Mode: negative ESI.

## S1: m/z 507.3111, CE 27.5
123.0452	19	C7H7O2-
138.0321	8	C7H6O3-•
151.0399	20	C8H7O3-
165.0558	19	C9H9O3-
276.1721	8
302.1881	8	C19H26O3-•
315.1959	12	C20H27O3-
341.2123	8	C22H29O3-
492.2881	60	C31H40O5-•
507.3116	100	precursor
What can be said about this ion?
Ion formula probably C32H43O5-.

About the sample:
Study organism: Ardisia japonica
Acquired on: Q Exactive
Project: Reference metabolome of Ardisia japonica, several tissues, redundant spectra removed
